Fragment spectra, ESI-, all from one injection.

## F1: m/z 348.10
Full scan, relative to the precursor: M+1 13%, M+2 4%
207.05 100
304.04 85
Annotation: Tentatively Ampicillin, CC1(C)SC2C(NC(=O)C(N)c3ccccc3)C(=O)N2C1C(=O)O or a related isomer (C16H19N3O4S, [M-H]-). This scan alone may not settle the call. Estimated probability 0.54. tR 2422 s. CE 35.
Ranked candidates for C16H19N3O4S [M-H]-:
Ampicillin, CC1(C)SC2C(NC(=O)C(N)c3ccccc3)C(=O)N2C1C(=O)O (0.54)
Penicillin T, CC1(C)SC2C(NC(=O)Cc3ccc(N)cc3)C(=O)N2C1C(=O)O (0.03)
something else (0.43)

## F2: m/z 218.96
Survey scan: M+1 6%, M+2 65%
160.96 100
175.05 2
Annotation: [M-H]- of C8H6Cl2O3; best candidate, uncertain: 2,4-Dichlorophenoxyacetic acid, O=C(O)COc1ccc(Cl)cc1Cl. Estimated probability 0.58. tR 2423 s. CE 35.
Ranked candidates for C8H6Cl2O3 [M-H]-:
2,4-Dichlorophenoxyacetic acid, O=C(O)COc1ccc(Cl)cc1Cl (0.58)
something else (0.42)

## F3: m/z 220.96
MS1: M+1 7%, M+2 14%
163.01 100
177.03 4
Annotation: Best ion formula, uncertain: C8H5Cl2O3-. The selected precursor is its M+2 isotope peak. tR 2423 s. CE 35.

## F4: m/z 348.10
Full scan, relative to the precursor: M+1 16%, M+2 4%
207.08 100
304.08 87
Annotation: Tentatively Ampicillin, CC1(C)SC2C(NC(=O)C(N)c3ccccc3)C(=O)N2C1C(=O)O or a related isomer (C16H19N3O4S, [M-H]-). This scan alone may not settle the call. Estimated probability 0.56. tR 2424 s. CE 35.
Ranked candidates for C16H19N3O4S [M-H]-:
Ampicillin, CC1(C)SC2C(NC(=O)C(N)c3ccccc3)C(=O)N2C1C(=O)O (0.56)
CC1(C)SC2CN(NC(=O)Cc3ccccc3)C(=O)N2C1C(=O)O (0.06)
Penicillin T, CC1(C)SC2C(NC(=O)Cc3ccc(N)cc3)C(=O)N2C1C(=O)O (0.06)
cephradine, CC1=C(C(=O)O)N2C(=O)C(NC(=O)C(N)C3=CCC=CC3)C2SC1 (0.04)
something else (0.28)

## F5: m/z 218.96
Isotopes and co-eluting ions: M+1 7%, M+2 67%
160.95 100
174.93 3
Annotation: Best ion formula, uncertain: C8H5Cl2O3-. tR 2424 s. CE 35.

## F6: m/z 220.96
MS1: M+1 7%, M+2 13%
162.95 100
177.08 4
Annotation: Ion formula C8H5Cl2O3-; adduct and structure open. The selected precursor is its M+2 isotope peak. tR 2425 s. CE 35.

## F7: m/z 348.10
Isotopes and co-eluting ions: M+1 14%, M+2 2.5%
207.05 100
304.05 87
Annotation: Likely Ampicillin, CC1(C)SC2C(NC(=O)C(N)c3ccccc3)C(=O)N2C1C(=O)O or a close isomer (C16H19N3O4S, [M-H]-). This scan alone may not settle the call. Estimated probability 0.75. tR 2426 s. CE 35.
Ranked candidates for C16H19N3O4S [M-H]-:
Ampicillin, CC1(C)SC2C(NC(=O)C(N)c3ccccc3)C(=O)N2C1C(=O)O (0.16)
Penicillin T, CC1(C)SC2C(NC(=O)Cc3ccc(N)cc3)C(=O)N2C1C(=O)O (0.03)
something else (0.81)

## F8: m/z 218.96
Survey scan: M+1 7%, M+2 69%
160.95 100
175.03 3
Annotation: Best ion formula, uncertain: C8H5Cl2O3-. tR 2426 s. CE 35.

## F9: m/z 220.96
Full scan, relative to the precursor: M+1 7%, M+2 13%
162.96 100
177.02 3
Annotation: Ion formula C8H5Cl2O3-; adduct and structure open. The selected precursor is its M+2 isotope peak. tR 2427 s. CE 35.

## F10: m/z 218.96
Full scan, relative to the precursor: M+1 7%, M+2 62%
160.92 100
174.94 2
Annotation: Ion formula C8H5Cl2O3-; adduct and structure open. This scan alone may not settle the call. tR 2428 s. CE 35.

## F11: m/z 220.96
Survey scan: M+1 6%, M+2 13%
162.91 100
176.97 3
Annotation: Best ion formula, uncertain: C8H5Cl2O3-. The selected precursor is its M+2 isotope peak. tR 2428 s. CE 35.

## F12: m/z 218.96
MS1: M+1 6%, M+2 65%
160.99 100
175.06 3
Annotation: Best ion formula, uncertain: C8H5Cl2O3-. This scan alone may not settle the call. tR 2429 s. CE 35.

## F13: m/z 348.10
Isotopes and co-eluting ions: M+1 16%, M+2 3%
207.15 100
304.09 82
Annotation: Best ion formula, uncertain: C16H18N3O4S-. This scan alone may not settle the call. tR 2430 s. CE 35.

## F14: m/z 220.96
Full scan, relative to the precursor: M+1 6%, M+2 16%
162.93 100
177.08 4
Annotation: Best ion formula, uncertain: C8H5Cl2O3-. The selected precursor is its M+2 isotope peak. tR 2430 s. CE 35.

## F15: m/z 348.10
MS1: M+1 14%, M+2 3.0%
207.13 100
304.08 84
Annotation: Best ion formula, uncertain: C16H18N3O4S-. This scan alone may not settle the call. tR 2431 s. CE 35.

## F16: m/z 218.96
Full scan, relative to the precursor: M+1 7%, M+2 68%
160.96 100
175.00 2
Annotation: Ion formula C8H5Cl2O3-; adduct and structure open. This scan alone may not settle the call. tR 2431 s. CE 35.

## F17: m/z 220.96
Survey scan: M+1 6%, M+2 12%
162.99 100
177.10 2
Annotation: Best ion formula, uncertain: C8H5Cl2O3-. The selected precursor is its M+2 isotope peak. tR 2432 s. CE 35.

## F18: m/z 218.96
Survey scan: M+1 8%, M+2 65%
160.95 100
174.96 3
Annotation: [M-H]- of C8H6Cl2O3; best candidate, uncertain: 2,4-Dichlorophenoxyacetic acid, O=C(O)COc1ccc(Cl)cc1Cl. tR 2433 s. CE 35.

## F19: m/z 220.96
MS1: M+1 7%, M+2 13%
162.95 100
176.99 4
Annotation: Ion formula C8H5Cl2O3-; adduct and structure open. The selected precursor is its M+2 isotope peak. tR 2434 s. CE 35.

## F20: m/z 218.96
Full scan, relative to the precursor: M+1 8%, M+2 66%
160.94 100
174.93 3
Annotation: Ion formula C8H5Cl2O3-; adduct and structure open. This scan alone may not settle the call. tR 2435 s. CE 35.

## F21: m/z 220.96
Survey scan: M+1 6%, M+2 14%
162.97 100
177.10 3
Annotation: Best ion formula, uncertain: C8H5Cl2O3-. The selected precursor is its M+2 isotope peak. tR 2436 s. CE 35.

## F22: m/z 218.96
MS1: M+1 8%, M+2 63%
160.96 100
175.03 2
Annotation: Ion formula C8H5Cl2O3-; adduct and structure open. tR 2437 s. CE 35.

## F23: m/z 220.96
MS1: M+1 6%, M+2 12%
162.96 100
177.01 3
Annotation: Ion formula C8H5Cl2O3-; adduct and structure open. The selected precursor is its M+2 isotope peak. tR 2437 s. CE 35.

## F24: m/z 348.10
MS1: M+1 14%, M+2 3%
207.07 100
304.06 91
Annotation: Best ion formula, uncertain: C16H18N3O4S-. This scan alone may not settle the call. tR 2438 s. CE 35.

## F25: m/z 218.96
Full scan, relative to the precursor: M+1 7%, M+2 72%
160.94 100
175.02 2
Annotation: Best ion formula, uncertain: C8H5Cl2O3-. tR 2439 s. CE 35.

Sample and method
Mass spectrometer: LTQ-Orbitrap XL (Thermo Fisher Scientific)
Run details: a blank or control run
Project: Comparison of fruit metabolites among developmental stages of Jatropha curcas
